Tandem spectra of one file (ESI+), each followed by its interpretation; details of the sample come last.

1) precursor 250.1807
58.0654:100 [C3H8N+]
84.9599:4
125.0237:3
137.0597:3
177.0536:3
190.1219:3
194.1266:4
198.9239:5
204.1024:6
208.9559:5
224.9278:5
226.9278:9
227.0591:6
232.0972:4
ID: Tentatively N,O-Desmethyltramadol, CN(C)CC1CCCCC1(O)c1cccc(O)c1 (C15H23NO2, [M+H]+). Collision energy 30.
Ranked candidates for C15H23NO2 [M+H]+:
N,O-Desmethyltramadol, CN(C)CC1CCCCC1(O)c1cccc(O)c1: 0.68
not listed: 0.32

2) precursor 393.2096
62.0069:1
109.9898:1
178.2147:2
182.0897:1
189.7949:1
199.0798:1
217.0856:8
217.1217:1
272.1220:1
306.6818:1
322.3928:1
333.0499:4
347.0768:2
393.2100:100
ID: Ion formula C16H34NaO9+; adduct and structure open. This ion alone may not settle the call. Collision energy 10.

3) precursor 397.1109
50.9963:2
147.1193:2
152.9185:2
221.0789:52 [C10H14NaO4+]
237.8464:2
263.1399:2
271.1540:3
281.0478:2 [C7H14NaO10+]
317.3741:2
374.0292:2
374.9902:2
379.1032:2
381.7253:1
397.1114:100 [C16H22NaO10+ (precursor)]
ID: C16H22NaO10+; most likely C16H22O10 as [M+Na]+. No structure assigned. This scan alone may not settle the call. Collision energy 10.

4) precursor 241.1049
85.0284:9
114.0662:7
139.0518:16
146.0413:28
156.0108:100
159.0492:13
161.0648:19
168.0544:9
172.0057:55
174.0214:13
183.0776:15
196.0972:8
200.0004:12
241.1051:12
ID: Small ions: 114.0662 C4H8N3O+, 85.0284 C4H5O2+. Collision energy 30.

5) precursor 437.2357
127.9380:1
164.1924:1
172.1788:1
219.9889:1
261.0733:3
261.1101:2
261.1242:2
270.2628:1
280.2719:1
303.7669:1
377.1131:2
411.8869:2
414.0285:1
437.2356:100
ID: Ion formula C18H38NaO10+; adduct and structure open. This ion alone may not settle the call. Collision energy 10.

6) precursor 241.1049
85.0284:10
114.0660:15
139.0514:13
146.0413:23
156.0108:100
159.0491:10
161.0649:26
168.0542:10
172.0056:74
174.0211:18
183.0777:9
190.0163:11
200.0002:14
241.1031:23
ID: Small ions: 114.0660 C4H8N3O+, 85.0284 C4H5O2+. Collision energy 30.

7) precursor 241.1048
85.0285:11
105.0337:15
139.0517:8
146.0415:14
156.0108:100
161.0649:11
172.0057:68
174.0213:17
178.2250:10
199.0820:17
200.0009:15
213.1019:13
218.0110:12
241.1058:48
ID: Small ions: 85.0285 C4H5O2+. Collision energy 30.

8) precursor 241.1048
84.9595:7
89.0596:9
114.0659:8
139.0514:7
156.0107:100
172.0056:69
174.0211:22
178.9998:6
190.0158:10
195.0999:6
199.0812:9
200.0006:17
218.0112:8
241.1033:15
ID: Small ions: 114.0659 C4H8N3O+, 89.0596 C4H9O2+. Collision energy 30.

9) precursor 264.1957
58.0652:100 [C3H8N+]
221.0100:11
222.8994:11
223.0268:5
223.0640:5
240.9109:5
240.9745:16
241.0000:7
241.0366:5
241.0749:19
241.8699:5
258.8816:7
259.0861:6
264.1954:60 [C16H26NO2+ (precursor)]
ID: [M+H]+ of C16H25NO2; a weak lead is Tramadol, COc1cccc(C2(O)CCCCC2CN(C)C)c1 or something close to it. Collision energy 15.
Ranked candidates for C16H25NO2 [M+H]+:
Tramadol, COc1cccc(C2(O)CCCCC2CN(C)C)c1: 0.43
Desvenlafaxine, CN(C)CC(c1ccc(O)cc1)C1(O)CCCCC1: 0.15
CC1CCCC(CN(C)C)C1(O)c1cccc(O)c1: 0.05
CC1CCC(CN(C)C)C(O)(c2cccc(O)c2)C1: 0.03
not listed: 0.34

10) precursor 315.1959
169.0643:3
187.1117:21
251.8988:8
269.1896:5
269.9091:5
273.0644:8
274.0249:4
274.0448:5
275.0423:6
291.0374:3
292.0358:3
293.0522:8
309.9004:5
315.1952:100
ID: C20H27O3+; most likely C20H26O3 as [M+H]+. No structure assigned. Collision energy 15.

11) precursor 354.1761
50.0229:3
97.1014:13 [C7H13+]
107.9203:3
143.1068:100 [C8H15O2+]
161.1171:4 [C8H17O3+]
178.0863:16 [C10H12NO2+]
178.2262:10
276.2767:3
290.8904:3
308.8991:11
313.9048:4
331.9167:12
339.8749:3
351.3820:4
ID: C14H28NO9+; most likely C14H24O9 as [M+NH4]+. No structure assigned. This scan alone may not settle the call. Collision energy 15.

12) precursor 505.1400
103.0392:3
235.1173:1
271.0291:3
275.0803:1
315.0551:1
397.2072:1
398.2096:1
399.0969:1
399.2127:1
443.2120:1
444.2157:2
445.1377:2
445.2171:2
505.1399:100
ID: Small ions: 103.0392 C4H7O3+. Collision energy 15.

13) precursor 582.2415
94.8794:4
115.8550:3
193.7700:3
215.1028:12 [C9H15N2O4+]
265.1562:3
371.1560:7
380.1823:19 [C18H26N3O6+]
389.1672:29 [C15H25N4O8+]
399.1516:26 [C16H23N4O8+]
406.1624:3
417.1622:100 [C16H25N4O9+]
467.2097:4
490.0436:3
582.2409:71 [C25H36N5O11+ (precursor)]
ID: Best ion formula, uncertain: C25H36N5O11+. Collision energy 15.

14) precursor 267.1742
73.0284:6
85.0648:7 [C5H9O+]
89.0598:10
95.0855:5 [C7H11+]
133.0858:6
178.2277:6
207.1170:6 [C16H15+ (C3H8O lost)]
224.1195:5
225.1273:55 [C16H17O+ (C3H6 lost)]
244.0082:12
244.8854:6
249.1632:5 [C19H21+ (H2O lost)]
250.0512:14
267.1741:100 [C19H23O+ (precursor)]
ID: Best ion formula, uncertain: C19H23O+. This scan alone may not settle the call. Collision energy 20.

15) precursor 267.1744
73.0285:4
85.0649:6 [C5H9O+]
89.0597:5
95.0857:4 [C7H11+]
133.0861:5
197.1334:4 [C15H17+ (C4H6O lost)]
207.1174:5 [C16H15+ (C3H8O lost)]
225.1278:54 [C16H17O+ (C3H6 lost)]
239.9661:4
244.8870:7
249.1863:4
252.9099:3
261.8832:4
267.1750:100 [C19H23O+ (precursor)]
ID: Best ion formula, uncertain: C19H23O+. Collision energy 20.

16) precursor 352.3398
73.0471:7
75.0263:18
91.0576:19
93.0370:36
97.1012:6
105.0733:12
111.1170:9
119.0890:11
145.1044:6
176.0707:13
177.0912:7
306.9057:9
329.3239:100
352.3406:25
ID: Small ions: 111.1170 C8H15+, 97.1012 C7H13+. Collision energy 20.

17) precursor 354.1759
97.1013:24 [C7H13+]
117.9138:3
125.0959:5 [C8H13O+]
136.9377:3
143.1067:100 [C8H15O2+]
178.0863:19 [C10H12NO2+]
231.0798:6
248.1066:7
275.0807:4
290.8897:3
291.1501:3
308.9002:11
313.0351:3
331.0108:3
ID: C14H28NO9+; most likely C14H24O9 as [M+NH4]+. No structure assigned. This scan alone may not settle the call. Collision energy 20.

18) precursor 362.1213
148.1121:2 [C10H14N+]
169.1219:4 [C10H17O2+]
176.1068:8 [C11H14NO+]
185.1147:3
186.1183:2
188.1044:2 [C10H15NNaO+]
215.0161:7 [C6H8NaO7+]
238.0679:2
242.0786:6 [C12H13NNaO3+]
256.0936:2 [C12H16O6+•]
274.9906:3
284.0893:3 [C14H15NNaO4+ (C2H6O3 lost)]
302.0999:13 [C14H17NNaO5+ (C2H4O2 lost)]
362.1210:100 [C16H21NNaO7+ (precursor)]
ID: Best ion formula, uncertain: C16H21NNaO7+. Collision energy 20.

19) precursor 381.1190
195.9962:2
205.0862:100 [C12H13O3+]
205.1340:9
264.1138:2
291.9576:2
299.0023:3
301.0158:4
305.1774:2
317.0128:3
318.0213:2
357.8263:3
381.1205:16 [C18H21O9+ (precursor)]
ID: Best ion formula, uncertain: C18H21O9+. Collision energy 20.

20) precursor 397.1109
176.1073:3
178.2268:5
221.0789:100 [C10H14NaO4+]
221.1165:3
281.0482:2
309.0650:2
332.9410:3
397.1116:9 [C16H22NaO10+ (precursor)]
ID: C16H22NaO10+; most likely C16H22O10 as [M+Na]+. No structure assigned. This scan alone may not settle the call. Collision energy 20.

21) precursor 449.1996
273.0739:3
273.1115:4
273.1674:100 [C12H26NaO5+]
449.1994:80 [C18H34NaO11+ (precursor)]
ID: Best ion formula, uncertain: C18H34NaO11+. Collision energy 20.

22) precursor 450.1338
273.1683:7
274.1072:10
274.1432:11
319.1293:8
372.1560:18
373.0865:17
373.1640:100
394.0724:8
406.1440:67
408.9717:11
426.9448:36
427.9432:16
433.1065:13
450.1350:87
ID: Neutral losses: NH3 to 433.1065, CO2 to 406.1440. Collision energy 20.

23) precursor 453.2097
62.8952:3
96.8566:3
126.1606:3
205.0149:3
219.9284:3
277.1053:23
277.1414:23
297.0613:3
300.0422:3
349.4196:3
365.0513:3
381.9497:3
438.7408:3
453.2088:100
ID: Ion formula C18H38KO10+; adduct and structure open. This ion alone may not settle the call. Collision energy 20.

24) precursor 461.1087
103.0391:2
178.2261:6
285.0764:100 [C16H13O5+]
393.1517:2
402.2398:2
461.1075:4 [C22H21O11+ (precursor)]
ID: Best ion formula, uncertain: C22H21O11+. Collision energy 20.
Ranked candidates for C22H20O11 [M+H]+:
Cc1ccc(-c2cc(=O)c3c(O)cc(OC4OC(C(=O)O)C(O)C(O)C4O)cc3o2)cc1O: 0.07
COc1ccc(-c2cc(=O)c3c(OC4OC(C(=O)O)C(O)C(O)C4O)cc(O)cc3o2)cc1: 0.05
Wogonoside, COc1c(OC2OC(C(=O)O)C(O)C(O)C2O)cc(O)c2c(=O)cc(-c3ccccc3)oc12: 0.04
not listed: 0.84

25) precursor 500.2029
65.9963:1
81.0142:1
154.0173:2
218.9395:1
324.1239:4 [C19H18NO4+]
324.1710:13 [C19H22N3O2+]
345.6745:1
365.9978:2
367.8919:2
374.1447:2
398.1202:1
443.5324:2
455.1446:5 [C23H23N2O8+ (C2H7N lost)]
500.2030:100 [C25H30N3O8+ (precursor)]
ID: Ion formula C25H30N3O8+; adduct and structure open. This scan alone may not settle the call. Collision energy 20.

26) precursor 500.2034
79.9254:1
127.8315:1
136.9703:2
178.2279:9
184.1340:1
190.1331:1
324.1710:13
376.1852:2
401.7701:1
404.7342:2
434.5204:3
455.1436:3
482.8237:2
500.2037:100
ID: Ion formula C25H30N3O8+; adduct and structure open. This scan alone may not settle the call. Collision energy 20.

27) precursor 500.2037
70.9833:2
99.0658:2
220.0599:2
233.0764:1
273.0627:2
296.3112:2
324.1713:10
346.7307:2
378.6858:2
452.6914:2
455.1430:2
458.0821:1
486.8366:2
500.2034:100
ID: Ion formula C25H30N3O8+; adduct and structure open. This scan alone may not settle the call. Collision energy 20.

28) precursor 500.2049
97.0279:3 [C5H5O2+]
99.8550:3
119.0010:3
140.0161:3
165.0337:3
190.0577:3
226.1848:2
258.8367:3
265.0909:2
324.1704:16 [C19H22N3O2+]
364.0224:3
392.7126:3
442.3456:3
500.2040:100 [C25H30N3O8+ (precursor)]
ID: Ion formula C25H30N3O8+; adduct and structure open. This scan alone may not settle the call. Collision energy 20.

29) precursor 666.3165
89.0599:34 [C4H9O2+]
103.0392:57 [C4H7O3+]
133.0861:59 [C6H13O3+]
147.0651:19 [C6H11O4+]
175.0965:8 [C8H15O4+]
177.1123:25 [C8H17O4+]
191.0914:8 [C8H15O5+]
207.1229:8 [C9H19O5+]
221.1383:9 [C10H21O5+]
235.1176:20 [C10H19O6+]
279.1446:8 [C12H23O7+]
427.2536:8 [C19H39O10+]
455.2481:8 [C20H39O11+]
473.2593:100 [C20H41O12+]
ID: C26H52NO18+; most likely C26H48O18 as [M+NH4]+. No structure assigned. Likely class: Organooxygen compounds. Collision energy 20.
Ranked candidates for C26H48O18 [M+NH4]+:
O=C(COCCOCCOCCOCCOCCOCCOCCOCCOCCO)OC1OC(C(=O)O)C(O)C(O)C1O (in silico): 0.16
not listed: 0.84

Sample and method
Organism listed for the study: Homo sapiens
Title: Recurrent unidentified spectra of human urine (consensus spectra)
